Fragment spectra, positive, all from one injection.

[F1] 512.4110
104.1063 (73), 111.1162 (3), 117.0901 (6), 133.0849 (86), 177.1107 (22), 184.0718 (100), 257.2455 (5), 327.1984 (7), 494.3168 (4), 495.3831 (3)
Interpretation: Small ions: 133.0849 C6H13O3+, 117.0901 C6H13O2+, 104.1063 C5H14NO+. Commonly read as 133.0849 (polyethylene glycol unit), 104.1063 (choline), though other structures fit. RT = 18.2 min

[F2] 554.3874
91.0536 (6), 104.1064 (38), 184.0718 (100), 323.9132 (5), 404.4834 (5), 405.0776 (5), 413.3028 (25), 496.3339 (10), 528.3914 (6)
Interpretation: Small ions: 104.1064 C5H14NO+, 91.0536 C7H7+. Commonly read as 104.1064 (choline), though other structures fit. RT = 18.3 min

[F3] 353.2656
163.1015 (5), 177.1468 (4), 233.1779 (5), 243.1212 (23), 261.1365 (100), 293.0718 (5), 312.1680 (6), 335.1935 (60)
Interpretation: The ion is C21H37O4+. This scan alone may not settle the call. Much of the strong signal is not assigned to this ion. RT = 18.8 min

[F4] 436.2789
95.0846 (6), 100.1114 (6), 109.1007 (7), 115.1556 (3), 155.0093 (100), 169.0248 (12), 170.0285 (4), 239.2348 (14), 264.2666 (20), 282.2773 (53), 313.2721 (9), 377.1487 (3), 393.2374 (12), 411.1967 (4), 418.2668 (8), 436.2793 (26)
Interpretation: A weak lead: LPE O-16:2, C21H42NO6P, [M+H]+. RT = 18.9 min

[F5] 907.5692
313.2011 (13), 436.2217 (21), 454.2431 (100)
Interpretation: Best ion formula, uncertain: C42H89N2O14P2+. This scan alone may not settle the call. RT = 18.9 min

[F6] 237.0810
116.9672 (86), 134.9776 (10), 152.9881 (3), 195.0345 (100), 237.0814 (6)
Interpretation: Reads as calcium adduct ion (CaC8H21O3S+). RT = 19.0 min

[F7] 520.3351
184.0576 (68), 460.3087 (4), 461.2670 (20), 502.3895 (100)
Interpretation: The ion is C26H51NO7P+. This scan alone may not settle the call. Much of the strong signal is not assigned to this ion. RT = 19.1 min

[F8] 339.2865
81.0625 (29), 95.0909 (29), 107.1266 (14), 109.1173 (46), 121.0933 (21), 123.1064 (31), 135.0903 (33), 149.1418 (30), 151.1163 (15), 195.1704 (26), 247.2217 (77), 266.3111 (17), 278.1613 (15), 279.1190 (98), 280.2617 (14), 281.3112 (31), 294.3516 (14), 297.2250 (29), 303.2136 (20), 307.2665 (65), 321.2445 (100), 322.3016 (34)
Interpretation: The ion is C21H39O3+. This scan alone may not settle the call. Much of the strong signal is not assigned to this ion. RT = 19.5 min

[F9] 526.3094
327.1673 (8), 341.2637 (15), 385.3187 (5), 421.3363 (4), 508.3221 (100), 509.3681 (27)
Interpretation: The ion is C24H49NO9P+. This scan alone may not settle the call. Much of the strong signal is not assigned to this ion. RT = 19.5 min

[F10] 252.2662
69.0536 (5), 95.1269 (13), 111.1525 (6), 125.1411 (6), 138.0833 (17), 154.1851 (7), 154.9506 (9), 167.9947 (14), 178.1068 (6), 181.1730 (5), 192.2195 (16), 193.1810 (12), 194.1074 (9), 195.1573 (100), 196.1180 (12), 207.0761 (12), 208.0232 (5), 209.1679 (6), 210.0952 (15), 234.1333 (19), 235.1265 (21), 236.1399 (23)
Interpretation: Best ion formula, uncertain: C17H34N+. Much of the strong signal is not assigned to this ion. RT = 19.5 min

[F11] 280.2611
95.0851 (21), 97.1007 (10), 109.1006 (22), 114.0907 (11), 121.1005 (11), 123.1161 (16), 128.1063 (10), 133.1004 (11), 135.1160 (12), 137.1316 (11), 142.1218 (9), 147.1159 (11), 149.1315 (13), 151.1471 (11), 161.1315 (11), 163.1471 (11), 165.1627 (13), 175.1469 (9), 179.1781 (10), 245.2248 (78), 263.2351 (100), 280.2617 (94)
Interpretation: Neutral losses: NH3 to 263.2351, H2O + NH3 to 245.2248. Probably FA 18:2 amide, C18H33NO, as [M+H]+. RT = 19.6 min

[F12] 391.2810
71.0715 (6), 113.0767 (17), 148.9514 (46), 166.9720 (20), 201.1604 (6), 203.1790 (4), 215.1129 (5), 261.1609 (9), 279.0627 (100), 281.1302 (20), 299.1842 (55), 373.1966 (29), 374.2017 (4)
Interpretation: The ion is C24H39O4+. This scan alone may not settle the call. Much of the strong signal is not assigned to this ion. RT = 20.2 min

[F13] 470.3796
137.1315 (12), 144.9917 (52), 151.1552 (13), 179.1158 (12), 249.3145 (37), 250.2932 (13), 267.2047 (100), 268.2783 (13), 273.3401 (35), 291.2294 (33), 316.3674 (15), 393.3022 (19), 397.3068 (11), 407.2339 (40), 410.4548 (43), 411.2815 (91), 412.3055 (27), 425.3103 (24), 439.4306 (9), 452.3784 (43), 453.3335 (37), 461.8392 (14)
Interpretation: Best ion formula, uncertain: C27H52NO5+. This scan alone may not settle the call. RT = 20.3 min

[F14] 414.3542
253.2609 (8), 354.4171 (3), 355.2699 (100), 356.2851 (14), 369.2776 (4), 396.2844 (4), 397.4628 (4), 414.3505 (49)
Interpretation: The ion is C24H48NO4+. This scan alone may not settle the call. RT = 20.4 min

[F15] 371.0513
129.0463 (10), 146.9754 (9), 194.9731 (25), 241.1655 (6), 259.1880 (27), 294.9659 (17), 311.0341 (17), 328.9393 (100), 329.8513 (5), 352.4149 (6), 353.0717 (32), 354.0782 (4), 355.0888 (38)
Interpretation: Reads as metal adduct ion. This scan alone may not settle the call. RT = 20.5 min

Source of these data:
Organism: Mus musculus
Strain: C57BL/6J
Method: LC-MS/MS lipidomics, HSS T3 column, Velos Orbitrap, positive mode
Material: lung
Study: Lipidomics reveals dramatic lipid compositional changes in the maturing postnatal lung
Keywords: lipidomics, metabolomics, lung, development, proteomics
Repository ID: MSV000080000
